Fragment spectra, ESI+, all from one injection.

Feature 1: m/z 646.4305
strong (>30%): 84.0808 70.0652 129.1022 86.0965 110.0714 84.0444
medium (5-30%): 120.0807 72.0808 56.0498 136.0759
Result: Low-mass fragments fit 136.0759 C8H10NO+, 129.1022 C6H13N2O+, 120.0807 C8H10N+, 110.0714 C5H8N3+, 86.0965 C5H12N+, 84.0808 C5H10N+, 84.0444 C4H6NO+, 72.0808 C4H10N+, 70.0652 C4H8N+, 56.0498 C3H6N+. Commonly read as 120.0807 (phenylalanine immonium), 110.0714 (histidine immonium), 86.0965 (leucine or isoleucine immonium), though other structures fit. Retention 6.2 min.

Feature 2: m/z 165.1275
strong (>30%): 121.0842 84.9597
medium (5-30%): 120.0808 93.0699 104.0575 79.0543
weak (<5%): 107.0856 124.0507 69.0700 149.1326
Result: Low-mass fragments fit 120.0808 C8H10N+, 93.0699 C7H9+, 79.0543 C6H7+. Retention 1.0 min.

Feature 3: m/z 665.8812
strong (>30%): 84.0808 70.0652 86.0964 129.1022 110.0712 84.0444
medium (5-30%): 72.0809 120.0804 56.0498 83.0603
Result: Low-mass fragments fit 129.1022 C6H13N2O+, 120.0804 C8H10N+, 110.0712 C5H8N3+, 86.0964 C5H12N+, 84.0808 C5H10N+, 84.0444 C4H6NO+, 83.0603 C4H7N2+, 72.0809 C4H10N+, 70.0652 C4H8N+, 56.0498 C3H6N+. Commonly read as 120.0804 (phenylalanine immonium), 110.0712 (histidine immonium), 86.0964 (leucine or isoleucine immonium), though other structures fit. Retention 6.1 min.

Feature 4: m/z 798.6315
strong (>30%): 184.0735 86.0965 [C5H12N+]
medium (5-30%): 124.9999 60.0811 [C3H10N+]
weak (<5%): 71.0730 98.9842 185.0770 104.1070
Result: Ion formula probably C44H90NNaO7P+. Another ion of the same compound would help confirm this. (p = 0.59). Retention 3.5 min.

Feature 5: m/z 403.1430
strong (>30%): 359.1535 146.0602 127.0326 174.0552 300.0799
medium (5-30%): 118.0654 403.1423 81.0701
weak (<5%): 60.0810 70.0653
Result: Precursor loses CO2 to 359.1535. Tentative formulas, best first: C19H23N4O4S+, score 0.62. Top candidate: [M+H]+ of C19H22N4O4S. If C19H23N4O4S+: main product ions: 359.1535 C18H23N4O2S+, 300.0799 C15H14N3O2S+, 174.0552 C10H8NO2+, 146.0602 C9H8NO+, 127.0326 C5H7N2S+, 118.0654 C8H8N+, 81.0701 C6H9+, 70.0653 C4H8N+, 60.0810 C3H10N+. Retention 1.6 min.

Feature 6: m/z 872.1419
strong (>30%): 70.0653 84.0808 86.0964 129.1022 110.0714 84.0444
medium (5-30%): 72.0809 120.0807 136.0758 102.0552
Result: Low-mass fragments fit 136.0758 C8H10NO+, 129.1022 C6H13N2O+, 120.0807 C8H10N+, 110.0714 C5H8N3+, 102.0552 C4H8NO2+, 86.0964 C5H12N+, 84.0808 C5H10N+, 84.0444 C4H6NO+, 72.0809 C4H10N+, 70.0653 C4H8N+. Commonly read as 136.0758 (tyrosine immonium), 120.0807 (phenylalanine immonium), 110.0714 (histidine immonium), though other structures fit. Retention 6.2 min.

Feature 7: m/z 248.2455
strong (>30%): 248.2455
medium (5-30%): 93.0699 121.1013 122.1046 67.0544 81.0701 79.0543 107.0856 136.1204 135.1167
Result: No confident match or formula. Retention 1.6 min.

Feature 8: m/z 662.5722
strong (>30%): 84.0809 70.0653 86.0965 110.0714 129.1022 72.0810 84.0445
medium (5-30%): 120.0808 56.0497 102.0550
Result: Low-mass fragments fit 129.1022 C6H13N2O+, 120.0808 C8H10N+, 110.0714 C5H8N3+, 102.0550 C4H8NO2+, 86.0965 C5H12N+, 84.0809 C5H10N+, 84.0445 C4H6NO+, 72.0810 C4H10N+, 70.0653 C4H8N+, 56.0497 C3H6N+. Commonly read as 120.0808 (phenylalanine immonium), 110.0714 (histidine immonium), 86.0965 (leucine or isoleucine immonium), though other structures fit. Retention 6.1 min.

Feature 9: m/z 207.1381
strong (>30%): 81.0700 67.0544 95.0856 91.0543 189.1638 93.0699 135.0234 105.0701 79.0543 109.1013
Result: Low-mass fragments fit 109.1013 C8H13+, 105.0701 C8H9+, 95.0856 C7H11+, 93.0699 C7H9+, 91.0543 C7H7+, 81.0700 C6H9+, 79.0543 C6H7+, 67.0544 C5H7+. Commonly read as 91.0543 (benzyl or tropylium), though other structures fit. Retention 2.2 min.

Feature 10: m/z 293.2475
strong (>30%): 81.0699 [C6H9+] 67.0544 [C5H7+] 95.0855 [C7H11+] 109.1012 [C8H13+] 293.2475 [C19H33O2+ (precursor)]
medium (5-30%): 123.1168 [C9H15+] 93.0700 [C7H9+] 261.2215 [C18H29O+] 79.0543 [C6H7+] 69.0700 [C5H9+]
Result: Tentatively the lipid FA 18:3 methyl ester (C19H32O2, [M+H]+). (p = 0.59). Retention 2.0 min.

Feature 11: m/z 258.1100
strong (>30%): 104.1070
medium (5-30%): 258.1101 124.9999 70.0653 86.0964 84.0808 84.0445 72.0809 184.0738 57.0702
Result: Tentative formulas, best first: C8H21NO6P+, score 0.65; C10H21KNO4+, score 0.09. If C8H21NO6P+: assigned ions: 184.0738 C5H15NO4P+, 124.9999 C2H6O4P+, 104.1070 C5H14NO+, 86.0964 C5H12N+, 84.0808 C5H10N+, 84.0445 C4H6NO+, 72.0809 C4H10N+, 70.0653 C4H8N+, 57.0702 C4H9+. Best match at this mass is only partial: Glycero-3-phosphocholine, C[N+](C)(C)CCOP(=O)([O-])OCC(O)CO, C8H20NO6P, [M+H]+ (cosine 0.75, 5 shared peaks). Retention 2.0 min.

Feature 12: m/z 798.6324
strong (>30%): 184.0734 86.0964 [C5H12N+]
medium (5-30%): 124.9999 60.0811 [C3H10N+]
weak (<5%): 71.0730 98.9843 361.2734 104.1070
Result: Ion formula probably C44H90NNaO7P+. Another ion of the same compound would help confirm this. (p = 0.58). Retention 3.9 min.

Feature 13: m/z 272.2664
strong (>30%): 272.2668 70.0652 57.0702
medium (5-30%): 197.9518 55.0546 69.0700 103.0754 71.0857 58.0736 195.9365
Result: Low-mass fragments fit 71.0857 C5H11+, 70.0652 C4H8N+, 69.0700 C5H9+, 57.0702 C4H9+, 55.0546 C4H7+. Commonly read as 70.0652 (proline immonium), though other structures fit. Retention 0.7 min.

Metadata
Organism: Mus musculus
Mass spectrometer: Q Exactive
Sample metadata: setting: 2.5 cm from anus; treatment: uninfected control; material: large intestine tissue; health: healthy; time: 89 days post infection; method: reverse phase C8, positive ESI, Q Exactive Plus, ddMS2
Data set: Mice GIMap Large-Intestine Positive
Accession: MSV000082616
